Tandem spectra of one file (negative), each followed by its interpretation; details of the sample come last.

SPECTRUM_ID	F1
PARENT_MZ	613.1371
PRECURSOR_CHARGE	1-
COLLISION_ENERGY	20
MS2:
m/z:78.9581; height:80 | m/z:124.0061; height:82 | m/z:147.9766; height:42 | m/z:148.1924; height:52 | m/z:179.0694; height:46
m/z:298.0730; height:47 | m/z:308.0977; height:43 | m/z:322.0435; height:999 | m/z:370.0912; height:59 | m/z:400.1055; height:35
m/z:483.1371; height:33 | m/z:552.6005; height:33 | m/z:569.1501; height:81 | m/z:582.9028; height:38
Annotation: Likely formula C20H31N4O16P ([M-H]-, ion C20H30N4O16P-). RT = 0.7 min.
Structure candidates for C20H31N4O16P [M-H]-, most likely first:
CMP-N-acetyl-beta-neuraminate, CC(=O)NC1C(O)CC(OP(=O)(O)OCC2OC(n3ccc(N)nc3=O)C(O)C2O)(C(=O)O)OC1C(O)C(O)CO: 0.50
CC(=O)NC1C(O)CC(O)(C(=O)OC2C(COP(=O)(O)O)OC(n3ccc(N)nc3=O)C2O)OC1C(O)C(O)CO: 0.05
Phospohnate analogues of CMP-Neu5Ac, CC(=O)NC1C(O)CC(OP(=O)(O)OCC2OC(n3ccc(=N)nc3O)C(O)C2O)(C2OO2)OC1C(O)C(O)CO: 0.05
CC(=O)NC1C(O)CC(O)(C(=O)O)OC1C(O)C(O)COP(=O)(O)OCC1OC(n2ccc(N)nc2=O)C(O)C1O: 0.03
other: 0.37
Peaks:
m/z 78.9581 O3P-
m/z 569.1501 C19H30N4O14P-

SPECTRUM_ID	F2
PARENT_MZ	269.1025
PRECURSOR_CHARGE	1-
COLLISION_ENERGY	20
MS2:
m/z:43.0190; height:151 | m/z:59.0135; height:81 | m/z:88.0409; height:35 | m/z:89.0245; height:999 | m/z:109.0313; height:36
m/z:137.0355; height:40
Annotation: Best ion formula, uncertain: C13H17O6-. RT = 0.8 min.
Peaks:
m/z 43.0190 C2H3O-
m/z 59.0135 C2H3O2-
m/z 89.0245 C3H5O3-

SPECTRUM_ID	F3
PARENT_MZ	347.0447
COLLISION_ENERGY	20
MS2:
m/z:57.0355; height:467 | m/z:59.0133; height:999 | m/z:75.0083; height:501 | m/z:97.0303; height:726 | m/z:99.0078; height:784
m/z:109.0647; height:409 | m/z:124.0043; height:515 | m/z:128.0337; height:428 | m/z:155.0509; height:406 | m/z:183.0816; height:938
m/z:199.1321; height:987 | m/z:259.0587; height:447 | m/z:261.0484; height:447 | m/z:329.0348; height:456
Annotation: Precursor loses H2O to 329.0348. Formula: undetermined. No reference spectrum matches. RT = 0.7 min

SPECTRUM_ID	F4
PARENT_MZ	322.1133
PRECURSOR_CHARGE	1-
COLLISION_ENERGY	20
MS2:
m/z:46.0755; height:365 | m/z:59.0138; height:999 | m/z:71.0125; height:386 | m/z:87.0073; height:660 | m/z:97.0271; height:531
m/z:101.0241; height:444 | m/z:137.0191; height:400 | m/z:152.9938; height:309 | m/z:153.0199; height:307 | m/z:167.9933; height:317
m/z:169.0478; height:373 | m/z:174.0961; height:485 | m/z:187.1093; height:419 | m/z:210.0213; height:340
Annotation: Formula: undetermined. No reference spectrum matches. RT = 0.7 min

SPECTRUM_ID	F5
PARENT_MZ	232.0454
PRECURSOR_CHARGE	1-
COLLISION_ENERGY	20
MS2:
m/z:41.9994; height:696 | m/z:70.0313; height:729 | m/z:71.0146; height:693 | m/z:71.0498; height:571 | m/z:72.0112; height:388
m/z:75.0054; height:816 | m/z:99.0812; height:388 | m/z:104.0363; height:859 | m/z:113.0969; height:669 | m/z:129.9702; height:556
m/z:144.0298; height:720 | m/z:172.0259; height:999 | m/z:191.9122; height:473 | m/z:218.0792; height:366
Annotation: Formula: undetermined. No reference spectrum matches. RT = 0.8 min

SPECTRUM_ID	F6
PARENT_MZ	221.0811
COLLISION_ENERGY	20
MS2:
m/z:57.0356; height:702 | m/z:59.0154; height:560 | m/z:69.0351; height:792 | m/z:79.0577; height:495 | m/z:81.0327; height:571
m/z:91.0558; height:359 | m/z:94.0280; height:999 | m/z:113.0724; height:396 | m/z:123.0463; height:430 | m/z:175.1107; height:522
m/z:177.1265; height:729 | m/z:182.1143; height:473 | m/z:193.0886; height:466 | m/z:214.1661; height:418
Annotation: Formula: undetermined. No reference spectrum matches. RT = 0.8 min

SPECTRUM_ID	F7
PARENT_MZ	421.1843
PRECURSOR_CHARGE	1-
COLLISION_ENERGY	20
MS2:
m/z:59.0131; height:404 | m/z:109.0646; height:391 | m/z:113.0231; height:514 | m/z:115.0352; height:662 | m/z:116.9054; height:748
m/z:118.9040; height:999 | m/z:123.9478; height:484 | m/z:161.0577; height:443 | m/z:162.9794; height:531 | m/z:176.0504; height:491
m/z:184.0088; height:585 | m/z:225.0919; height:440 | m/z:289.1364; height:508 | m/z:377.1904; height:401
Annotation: Precursor loses CO2 to 377.1904. Formula: undetermined. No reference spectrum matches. RT = 0.7 min

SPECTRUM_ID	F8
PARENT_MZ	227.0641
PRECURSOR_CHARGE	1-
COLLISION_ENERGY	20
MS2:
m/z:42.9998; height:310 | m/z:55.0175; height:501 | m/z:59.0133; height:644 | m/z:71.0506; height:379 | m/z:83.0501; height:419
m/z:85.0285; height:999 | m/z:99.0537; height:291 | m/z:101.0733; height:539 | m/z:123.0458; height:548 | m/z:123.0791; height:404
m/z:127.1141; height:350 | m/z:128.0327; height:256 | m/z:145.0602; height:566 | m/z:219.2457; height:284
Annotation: Formula: undetermined. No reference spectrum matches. The spectrum may be mixed. RT = 0.8 min

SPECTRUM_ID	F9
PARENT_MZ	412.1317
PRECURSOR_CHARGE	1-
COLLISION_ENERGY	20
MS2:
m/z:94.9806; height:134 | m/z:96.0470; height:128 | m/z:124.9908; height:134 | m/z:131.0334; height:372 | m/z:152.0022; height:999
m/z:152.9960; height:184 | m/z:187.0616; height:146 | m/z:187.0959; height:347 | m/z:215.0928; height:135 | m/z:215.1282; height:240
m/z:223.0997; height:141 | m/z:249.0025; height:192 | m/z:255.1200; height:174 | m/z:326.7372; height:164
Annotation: Formula: undetermined. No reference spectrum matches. RT = 0.7 min

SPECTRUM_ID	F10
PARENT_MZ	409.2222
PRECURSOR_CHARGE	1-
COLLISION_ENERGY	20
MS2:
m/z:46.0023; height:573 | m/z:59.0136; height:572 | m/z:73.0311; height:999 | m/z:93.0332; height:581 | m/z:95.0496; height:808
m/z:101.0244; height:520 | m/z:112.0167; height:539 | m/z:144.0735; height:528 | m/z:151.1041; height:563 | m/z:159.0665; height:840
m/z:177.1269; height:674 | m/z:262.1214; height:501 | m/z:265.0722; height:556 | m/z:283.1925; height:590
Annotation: Formula: undetermined. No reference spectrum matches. RT = 0.9 min

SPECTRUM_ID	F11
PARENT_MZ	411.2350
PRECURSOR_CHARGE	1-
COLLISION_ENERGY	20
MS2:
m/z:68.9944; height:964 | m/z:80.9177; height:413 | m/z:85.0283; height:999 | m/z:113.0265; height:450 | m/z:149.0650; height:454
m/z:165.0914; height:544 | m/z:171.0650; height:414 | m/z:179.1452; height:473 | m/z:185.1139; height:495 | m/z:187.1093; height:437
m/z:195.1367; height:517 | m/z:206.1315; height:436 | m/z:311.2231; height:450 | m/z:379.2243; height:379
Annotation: Formula: undetermined. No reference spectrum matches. RT = 0.9 min

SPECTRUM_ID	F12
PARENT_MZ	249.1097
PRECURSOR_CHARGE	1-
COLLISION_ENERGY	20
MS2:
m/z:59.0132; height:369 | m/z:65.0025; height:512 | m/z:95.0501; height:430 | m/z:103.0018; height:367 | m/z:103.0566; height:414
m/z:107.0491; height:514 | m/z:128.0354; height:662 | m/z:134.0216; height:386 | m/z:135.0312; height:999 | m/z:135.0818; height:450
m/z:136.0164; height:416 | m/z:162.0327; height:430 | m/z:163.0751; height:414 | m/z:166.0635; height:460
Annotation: Formula: undetermined. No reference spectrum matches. RT = 0.8 min

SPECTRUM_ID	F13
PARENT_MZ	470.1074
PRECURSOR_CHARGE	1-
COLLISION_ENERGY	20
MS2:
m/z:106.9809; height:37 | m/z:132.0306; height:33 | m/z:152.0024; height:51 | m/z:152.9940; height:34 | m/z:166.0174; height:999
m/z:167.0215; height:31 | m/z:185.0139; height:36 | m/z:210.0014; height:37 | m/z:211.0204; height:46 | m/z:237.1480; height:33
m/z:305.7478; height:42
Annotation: Formula candidates: C15H24N3O12S-, score 0.12. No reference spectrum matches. RT = 0.7 min

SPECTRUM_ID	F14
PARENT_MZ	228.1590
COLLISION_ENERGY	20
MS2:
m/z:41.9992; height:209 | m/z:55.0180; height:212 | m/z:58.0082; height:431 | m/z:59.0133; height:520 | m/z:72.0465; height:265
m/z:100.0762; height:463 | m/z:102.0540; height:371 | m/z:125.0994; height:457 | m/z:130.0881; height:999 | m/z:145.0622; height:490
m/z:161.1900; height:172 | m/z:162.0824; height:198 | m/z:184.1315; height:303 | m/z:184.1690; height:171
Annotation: Precursor loses CO2 to 184.1690. Formula: undetermined. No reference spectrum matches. RT = 0.8 min

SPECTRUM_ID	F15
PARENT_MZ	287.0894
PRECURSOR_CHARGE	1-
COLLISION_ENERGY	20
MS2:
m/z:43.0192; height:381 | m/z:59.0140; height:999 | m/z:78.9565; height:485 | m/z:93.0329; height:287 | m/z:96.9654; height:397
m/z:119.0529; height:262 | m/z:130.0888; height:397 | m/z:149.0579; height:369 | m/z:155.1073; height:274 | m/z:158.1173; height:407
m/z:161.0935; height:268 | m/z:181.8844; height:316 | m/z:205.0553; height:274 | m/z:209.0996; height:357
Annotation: Formula candidates: C12H19N2O2S2-, score 0.09. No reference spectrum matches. The spectrum may be mixed. RT = 0.8 min

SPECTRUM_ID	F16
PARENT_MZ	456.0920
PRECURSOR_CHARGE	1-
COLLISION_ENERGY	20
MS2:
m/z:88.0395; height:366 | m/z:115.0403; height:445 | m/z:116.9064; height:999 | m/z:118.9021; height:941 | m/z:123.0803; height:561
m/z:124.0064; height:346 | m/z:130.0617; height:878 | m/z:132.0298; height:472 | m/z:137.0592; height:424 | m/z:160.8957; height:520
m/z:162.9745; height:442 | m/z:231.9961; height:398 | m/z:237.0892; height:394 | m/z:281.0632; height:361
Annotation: Formula: undetermined. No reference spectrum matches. RT = 0.7 min

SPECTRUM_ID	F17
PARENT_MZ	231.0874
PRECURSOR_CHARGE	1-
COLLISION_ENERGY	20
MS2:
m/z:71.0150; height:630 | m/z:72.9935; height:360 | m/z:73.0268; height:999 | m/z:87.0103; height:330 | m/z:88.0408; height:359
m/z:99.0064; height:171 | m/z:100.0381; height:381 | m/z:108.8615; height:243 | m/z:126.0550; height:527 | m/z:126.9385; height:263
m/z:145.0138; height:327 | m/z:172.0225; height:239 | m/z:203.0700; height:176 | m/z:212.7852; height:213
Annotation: Formula candidates: C11H11N4O2-, score 0.11. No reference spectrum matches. RT = 0.7 min

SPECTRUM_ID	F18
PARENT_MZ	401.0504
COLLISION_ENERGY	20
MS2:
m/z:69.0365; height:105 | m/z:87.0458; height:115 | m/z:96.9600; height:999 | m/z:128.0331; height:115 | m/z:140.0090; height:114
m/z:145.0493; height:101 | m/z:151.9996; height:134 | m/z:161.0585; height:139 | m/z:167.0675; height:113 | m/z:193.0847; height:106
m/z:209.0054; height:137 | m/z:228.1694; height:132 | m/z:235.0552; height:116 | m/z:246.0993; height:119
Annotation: Formula: undetermined. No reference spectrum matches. The spectrum may be mixed. RT = 0.7 min

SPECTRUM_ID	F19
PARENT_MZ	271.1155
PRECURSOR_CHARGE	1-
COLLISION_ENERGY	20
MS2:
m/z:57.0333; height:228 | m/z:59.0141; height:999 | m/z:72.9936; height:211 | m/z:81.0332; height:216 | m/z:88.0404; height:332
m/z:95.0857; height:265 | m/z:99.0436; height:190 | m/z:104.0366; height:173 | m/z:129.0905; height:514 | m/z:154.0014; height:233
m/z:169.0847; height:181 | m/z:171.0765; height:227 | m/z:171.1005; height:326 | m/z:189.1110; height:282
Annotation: Formula: undetermined. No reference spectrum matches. RT = 0.8 min

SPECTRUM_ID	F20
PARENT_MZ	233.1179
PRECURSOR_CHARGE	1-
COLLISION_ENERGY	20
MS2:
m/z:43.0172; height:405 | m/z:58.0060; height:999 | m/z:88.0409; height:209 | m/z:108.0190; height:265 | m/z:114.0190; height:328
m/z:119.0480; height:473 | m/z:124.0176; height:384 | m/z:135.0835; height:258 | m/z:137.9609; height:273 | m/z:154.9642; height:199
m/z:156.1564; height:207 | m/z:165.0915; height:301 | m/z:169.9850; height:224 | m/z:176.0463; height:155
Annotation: Best ion formula, uncertain: C14H17O3-. Some main peaks are unassigned, so the spectrum may be mixed. RT = 0.8 min

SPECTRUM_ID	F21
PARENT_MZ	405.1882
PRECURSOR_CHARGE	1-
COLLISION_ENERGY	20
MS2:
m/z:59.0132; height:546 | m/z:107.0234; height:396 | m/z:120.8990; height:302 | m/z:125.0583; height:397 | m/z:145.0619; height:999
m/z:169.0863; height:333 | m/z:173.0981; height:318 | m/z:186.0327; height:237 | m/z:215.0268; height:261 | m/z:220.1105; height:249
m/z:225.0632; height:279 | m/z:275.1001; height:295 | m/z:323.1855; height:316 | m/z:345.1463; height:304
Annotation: Formula candidates: C17H29N2O9-, score 0.30. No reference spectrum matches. RT = 0.8 min

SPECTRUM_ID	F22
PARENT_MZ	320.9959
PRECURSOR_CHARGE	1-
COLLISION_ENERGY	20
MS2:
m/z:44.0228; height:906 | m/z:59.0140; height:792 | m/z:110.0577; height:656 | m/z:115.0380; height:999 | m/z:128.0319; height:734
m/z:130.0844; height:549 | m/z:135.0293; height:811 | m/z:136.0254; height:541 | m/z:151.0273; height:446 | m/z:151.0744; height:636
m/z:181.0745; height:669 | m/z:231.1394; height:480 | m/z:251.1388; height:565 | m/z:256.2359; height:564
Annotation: Formula: undetermined. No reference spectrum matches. The spectrum may be mixed. RT = 0.8 min

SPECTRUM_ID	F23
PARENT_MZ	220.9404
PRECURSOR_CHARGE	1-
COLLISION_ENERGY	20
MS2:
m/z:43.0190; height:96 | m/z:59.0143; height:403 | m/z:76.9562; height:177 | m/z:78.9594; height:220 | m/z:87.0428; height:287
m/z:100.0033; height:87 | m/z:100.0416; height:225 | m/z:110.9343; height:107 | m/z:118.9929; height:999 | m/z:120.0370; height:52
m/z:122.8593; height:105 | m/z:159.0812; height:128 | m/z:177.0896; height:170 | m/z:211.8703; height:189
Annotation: Formula: undetermined. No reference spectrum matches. RT = 0.8 min

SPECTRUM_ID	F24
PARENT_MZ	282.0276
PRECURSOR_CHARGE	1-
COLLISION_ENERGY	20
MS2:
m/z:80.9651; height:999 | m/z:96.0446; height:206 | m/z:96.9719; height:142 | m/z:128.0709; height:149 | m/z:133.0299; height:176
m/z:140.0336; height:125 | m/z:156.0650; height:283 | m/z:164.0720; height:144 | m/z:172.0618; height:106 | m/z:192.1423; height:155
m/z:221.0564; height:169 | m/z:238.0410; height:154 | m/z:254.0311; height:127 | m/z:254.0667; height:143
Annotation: Precursor loses CO to 254.0311. Formula candidates: C8H12NO8S-, score 0.20. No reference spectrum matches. RT = 0.7 min

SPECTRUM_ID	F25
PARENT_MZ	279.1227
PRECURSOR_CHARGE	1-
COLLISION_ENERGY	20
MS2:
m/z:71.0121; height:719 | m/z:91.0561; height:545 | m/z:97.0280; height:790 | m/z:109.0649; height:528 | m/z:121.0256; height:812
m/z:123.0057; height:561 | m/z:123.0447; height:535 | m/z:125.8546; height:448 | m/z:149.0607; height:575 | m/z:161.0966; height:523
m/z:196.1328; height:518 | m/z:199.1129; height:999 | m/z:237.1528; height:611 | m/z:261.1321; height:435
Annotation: Best ion formula, uncertain: C15H19O5-. RT = 0.8 min.
Peaks:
m/z 71.0121 C3H3O2-
m/z 91.0561 C7H7-
m/z 97.0280 C5H5O2-
m/z 109.0649 C7H9O-
m/z 123.0447 C7H7O2-
m/z 149.0607 C9H9O2-
m/z 161.0966 C11H13O-
m/z 199.1129 C14H15O-

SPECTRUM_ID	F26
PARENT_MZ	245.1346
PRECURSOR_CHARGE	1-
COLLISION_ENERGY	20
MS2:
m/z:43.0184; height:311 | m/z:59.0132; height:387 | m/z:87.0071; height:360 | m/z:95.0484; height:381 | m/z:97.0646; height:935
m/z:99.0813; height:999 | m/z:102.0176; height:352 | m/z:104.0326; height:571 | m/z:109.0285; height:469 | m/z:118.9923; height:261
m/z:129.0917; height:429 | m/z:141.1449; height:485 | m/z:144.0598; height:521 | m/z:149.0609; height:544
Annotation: Formula: undetermined. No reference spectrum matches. RT = 0.8 min

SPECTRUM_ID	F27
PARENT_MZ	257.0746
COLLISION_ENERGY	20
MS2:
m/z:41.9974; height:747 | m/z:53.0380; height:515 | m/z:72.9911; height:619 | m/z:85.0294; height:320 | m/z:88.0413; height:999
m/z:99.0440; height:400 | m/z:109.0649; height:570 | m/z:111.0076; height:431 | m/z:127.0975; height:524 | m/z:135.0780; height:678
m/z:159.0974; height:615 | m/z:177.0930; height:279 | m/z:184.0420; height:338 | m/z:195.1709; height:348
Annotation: Precursor loses H3PO4 to 159.0974. Formula: undetermined. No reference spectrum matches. The spectrum may be mixed. RT = 0.8 min

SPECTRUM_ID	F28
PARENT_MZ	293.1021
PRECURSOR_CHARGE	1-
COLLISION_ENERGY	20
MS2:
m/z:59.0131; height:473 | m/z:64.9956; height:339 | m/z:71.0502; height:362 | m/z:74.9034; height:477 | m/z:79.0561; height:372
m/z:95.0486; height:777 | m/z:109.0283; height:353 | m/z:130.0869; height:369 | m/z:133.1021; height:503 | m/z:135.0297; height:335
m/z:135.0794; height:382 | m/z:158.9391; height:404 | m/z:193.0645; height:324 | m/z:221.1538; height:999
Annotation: Formula: undetermined. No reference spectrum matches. The spectrum may be mixed. RT = 0.8 min

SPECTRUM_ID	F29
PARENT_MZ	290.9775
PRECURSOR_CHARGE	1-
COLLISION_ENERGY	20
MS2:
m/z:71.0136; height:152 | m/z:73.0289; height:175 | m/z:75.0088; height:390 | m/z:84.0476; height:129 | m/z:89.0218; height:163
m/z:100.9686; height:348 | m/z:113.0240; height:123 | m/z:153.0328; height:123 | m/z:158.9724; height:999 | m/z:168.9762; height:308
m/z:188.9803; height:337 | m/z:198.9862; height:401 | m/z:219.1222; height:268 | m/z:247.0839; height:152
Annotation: Formula: undetermined. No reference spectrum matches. RT = 0.7 min

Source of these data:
Source given for the study: Mesocricetus auratus
Acquired on: Agilent 6545 QTOF
Study design: Untargeted lipidomics of Syrian hamster brain across hibernation stages: torpor, arousal and euthermic control. The study uses iterative MS/MS to annotate brain lipids and re-identify a methylated lysophosphatidic acid that increases in torpor.
Sample metadata: chromatography: Reversed phase; Agilent InfinityLab Poroshell 120 EC-C18 (100 x 3mm,2.7um); material: Brain
Data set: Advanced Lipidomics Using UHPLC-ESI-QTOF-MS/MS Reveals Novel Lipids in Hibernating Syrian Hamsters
